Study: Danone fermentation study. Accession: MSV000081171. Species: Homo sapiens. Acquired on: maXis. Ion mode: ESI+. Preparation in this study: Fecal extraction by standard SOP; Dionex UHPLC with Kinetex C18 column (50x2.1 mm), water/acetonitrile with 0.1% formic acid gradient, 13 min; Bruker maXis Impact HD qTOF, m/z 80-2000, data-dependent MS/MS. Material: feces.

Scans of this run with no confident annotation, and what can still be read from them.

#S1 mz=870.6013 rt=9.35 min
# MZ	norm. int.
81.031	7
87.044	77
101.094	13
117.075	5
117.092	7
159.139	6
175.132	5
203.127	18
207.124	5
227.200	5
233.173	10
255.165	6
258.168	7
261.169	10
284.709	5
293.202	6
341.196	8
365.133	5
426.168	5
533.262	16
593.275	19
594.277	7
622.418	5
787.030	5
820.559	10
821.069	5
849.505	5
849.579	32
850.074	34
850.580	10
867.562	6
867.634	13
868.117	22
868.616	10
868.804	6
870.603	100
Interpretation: By mass alone: 117.092 C6H13O2+, 87.044 C4H7O2+.

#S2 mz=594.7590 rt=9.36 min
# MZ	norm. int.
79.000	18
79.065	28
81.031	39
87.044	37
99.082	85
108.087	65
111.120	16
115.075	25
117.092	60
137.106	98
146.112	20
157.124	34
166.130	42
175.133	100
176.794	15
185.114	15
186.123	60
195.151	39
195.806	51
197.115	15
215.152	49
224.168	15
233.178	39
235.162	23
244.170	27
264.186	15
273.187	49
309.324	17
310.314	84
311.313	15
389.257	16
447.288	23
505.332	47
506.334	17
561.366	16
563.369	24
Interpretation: By mass alone: 115.075 C6H11O2+, 87.044 C4H7O2+.

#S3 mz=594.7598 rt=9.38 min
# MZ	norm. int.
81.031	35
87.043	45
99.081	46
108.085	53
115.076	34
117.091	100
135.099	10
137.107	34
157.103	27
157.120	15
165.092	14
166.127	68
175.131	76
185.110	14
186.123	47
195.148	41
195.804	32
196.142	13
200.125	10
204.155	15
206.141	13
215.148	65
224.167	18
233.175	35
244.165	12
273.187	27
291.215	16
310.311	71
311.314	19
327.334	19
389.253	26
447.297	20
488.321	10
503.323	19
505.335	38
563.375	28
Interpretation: By mass alone: 165.092 C10H13O2+, 137.107 C8H13N2+, 117.091 C6H13O2+, 115.076 C6H11O2+, 99.081 C6H11O+, 87.043 C4H7O2+.

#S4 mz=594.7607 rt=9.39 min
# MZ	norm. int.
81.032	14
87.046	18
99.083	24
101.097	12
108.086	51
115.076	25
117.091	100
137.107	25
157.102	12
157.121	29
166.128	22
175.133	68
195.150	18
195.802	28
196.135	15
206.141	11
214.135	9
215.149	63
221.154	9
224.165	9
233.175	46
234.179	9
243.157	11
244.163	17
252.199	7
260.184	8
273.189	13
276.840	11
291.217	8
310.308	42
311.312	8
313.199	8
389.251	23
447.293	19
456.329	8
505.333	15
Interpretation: By mass alone: 157.102 C12H13+, 137.107 C8H13N2+, 117.091 C6H13O2+, 115.076 C6H11O2+, 101.097 C6H13O+.

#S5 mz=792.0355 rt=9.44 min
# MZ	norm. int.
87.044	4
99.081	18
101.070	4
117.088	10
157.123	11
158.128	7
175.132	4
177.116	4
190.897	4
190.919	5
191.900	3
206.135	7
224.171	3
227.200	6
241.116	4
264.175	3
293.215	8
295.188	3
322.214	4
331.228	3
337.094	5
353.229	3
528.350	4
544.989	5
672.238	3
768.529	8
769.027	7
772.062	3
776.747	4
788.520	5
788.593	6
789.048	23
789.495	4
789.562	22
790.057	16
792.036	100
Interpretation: By mass alone: 158.128 C7H16N3O+, 157.123 C9H17O2+, 101.070 C4H9N2O+, 99.081 C6H11O+, 87.044 C4H7O2+.

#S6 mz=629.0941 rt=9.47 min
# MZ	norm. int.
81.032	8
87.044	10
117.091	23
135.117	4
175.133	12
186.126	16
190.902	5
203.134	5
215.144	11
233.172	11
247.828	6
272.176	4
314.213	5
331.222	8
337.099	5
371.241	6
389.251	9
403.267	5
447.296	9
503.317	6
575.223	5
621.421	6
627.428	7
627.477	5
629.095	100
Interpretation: By mass alone: 135.117 C10H15+, 87.044 C4H7O2+.

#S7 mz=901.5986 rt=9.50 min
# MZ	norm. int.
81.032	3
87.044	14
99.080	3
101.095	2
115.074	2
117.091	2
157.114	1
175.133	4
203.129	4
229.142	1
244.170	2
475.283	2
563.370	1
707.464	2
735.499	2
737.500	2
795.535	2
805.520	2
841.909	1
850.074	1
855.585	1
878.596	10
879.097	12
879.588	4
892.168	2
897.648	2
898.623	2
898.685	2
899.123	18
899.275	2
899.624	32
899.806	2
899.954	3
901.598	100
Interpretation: By mass alone: 117.091 C6H13O2+, 87.044 C4H7O2+.

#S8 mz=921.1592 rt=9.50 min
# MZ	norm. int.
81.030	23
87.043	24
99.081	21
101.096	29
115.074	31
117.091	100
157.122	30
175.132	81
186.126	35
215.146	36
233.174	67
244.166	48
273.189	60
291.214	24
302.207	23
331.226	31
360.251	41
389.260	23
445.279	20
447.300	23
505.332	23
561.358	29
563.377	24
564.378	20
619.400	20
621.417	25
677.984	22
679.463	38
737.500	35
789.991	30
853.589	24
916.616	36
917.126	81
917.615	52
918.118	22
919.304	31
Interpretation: By mass alone: 117.091 C6H13O2+, 101.096 C6H13O+.

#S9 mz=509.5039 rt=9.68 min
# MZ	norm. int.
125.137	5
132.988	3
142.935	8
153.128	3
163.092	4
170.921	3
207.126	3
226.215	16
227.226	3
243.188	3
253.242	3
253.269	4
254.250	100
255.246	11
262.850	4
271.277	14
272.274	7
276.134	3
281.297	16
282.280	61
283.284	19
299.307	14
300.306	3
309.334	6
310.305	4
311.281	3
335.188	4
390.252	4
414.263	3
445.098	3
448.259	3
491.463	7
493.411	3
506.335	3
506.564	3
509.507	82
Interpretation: Ion formula C32H65N2O2+; adduct and structure open. This scan alone may not settle the call.

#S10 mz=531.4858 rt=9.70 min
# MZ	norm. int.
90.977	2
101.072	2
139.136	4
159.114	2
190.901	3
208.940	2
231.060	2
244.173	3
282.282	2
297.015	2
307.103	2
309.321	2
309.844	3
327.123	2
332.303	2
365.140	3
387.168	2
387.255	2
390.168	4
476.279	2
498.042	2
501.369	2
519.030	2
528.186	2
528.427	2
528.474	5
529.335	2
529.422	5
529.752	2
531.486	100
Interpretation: Ion formula probably C32H64N2NaO2+. This ion alone may not settle the call.

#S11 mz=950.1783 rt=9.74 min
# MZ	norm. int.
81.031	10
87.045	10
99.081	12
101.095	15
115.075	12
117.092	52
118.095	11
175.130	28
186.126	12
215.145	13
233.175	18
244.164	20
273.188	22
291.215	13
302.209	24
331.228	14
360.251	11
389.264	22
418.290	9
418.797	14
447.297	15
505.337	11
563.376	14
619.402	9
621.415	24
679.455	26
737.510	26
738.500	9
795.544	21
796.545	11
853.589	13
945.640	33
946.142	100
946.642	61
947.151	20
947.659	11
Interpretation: By mass alone: 115.075 C6H11O2+, 99.081 C6H11O+, 87.045 C4H7O2+.

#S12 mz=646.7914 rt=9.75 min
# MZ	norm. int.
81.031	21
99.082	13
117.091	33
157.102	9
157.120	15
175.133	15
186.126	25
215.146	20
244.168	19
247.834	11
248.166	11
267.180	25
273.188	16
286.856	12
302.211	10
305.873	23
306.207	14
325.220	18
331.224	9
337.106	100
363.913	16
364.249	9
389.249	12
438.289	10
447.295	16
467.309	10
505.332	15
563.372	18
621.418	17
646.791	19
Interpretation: By mass alone: 157.102 C12H13+, 117.091 C6H13O2+.

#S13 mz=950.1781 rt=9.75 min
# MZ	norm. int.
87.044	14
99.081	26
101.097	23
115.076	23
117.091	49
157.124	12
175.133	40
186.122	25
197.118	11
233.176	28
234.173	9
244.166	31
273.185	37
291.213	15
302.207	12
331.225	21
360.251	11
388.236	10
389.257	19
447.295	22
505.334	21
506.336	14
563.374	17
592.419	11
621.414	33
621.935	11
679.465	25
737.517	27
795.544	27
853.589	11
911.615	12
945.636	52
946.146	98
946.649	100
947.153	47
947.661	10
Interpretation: By mass alone: 101.097 C6H13O+, 87.044 C4H7O2+.

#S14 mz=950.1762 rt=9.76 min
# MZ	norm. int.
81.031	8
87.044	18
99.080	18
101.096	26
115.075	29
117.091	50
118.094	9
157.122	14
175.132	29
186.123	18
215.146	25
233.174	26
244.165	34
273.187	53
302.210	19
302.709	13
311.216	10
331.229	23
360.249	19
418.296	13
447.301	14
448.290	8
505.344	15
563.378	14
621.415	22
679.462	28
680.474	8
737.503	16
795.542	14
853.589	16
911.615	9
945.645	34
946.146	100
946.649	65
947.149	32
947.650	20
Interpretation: By mass alone: 117.091 C6H13O2+, 101.096 C6H13O+, 87.044 C4H7O2+.

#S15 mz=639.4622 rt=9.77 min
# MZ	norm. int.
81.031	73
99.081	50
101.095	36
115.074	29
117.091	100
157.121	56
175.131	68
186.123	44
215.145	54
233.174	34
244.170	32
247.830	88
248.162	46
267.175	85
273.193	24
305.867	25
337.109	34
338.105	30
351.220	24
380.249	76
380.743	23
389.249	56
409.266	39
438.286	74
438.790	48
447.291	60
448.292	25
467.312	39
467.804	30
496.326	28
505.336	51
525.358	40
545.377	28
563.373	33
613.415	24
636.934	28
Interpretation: By mass alone: 99.081 C6H11O+.

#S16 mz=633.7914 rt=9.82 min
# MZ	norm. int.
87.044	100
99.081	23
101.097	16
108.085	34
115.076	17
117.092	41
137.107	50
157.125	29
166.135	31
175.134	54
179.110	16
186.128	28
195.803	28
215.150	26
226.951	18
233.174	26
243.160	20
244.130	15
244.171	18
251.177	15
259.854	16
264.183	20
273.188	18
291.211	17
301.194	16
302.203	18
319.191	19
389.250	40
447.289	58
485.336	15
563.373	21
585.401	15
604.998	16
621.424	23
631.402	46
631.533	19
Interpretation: By mass alone: 137.107 C8H13N2+, 99.081 C6H11O+, 87.044 C4H7O2+.
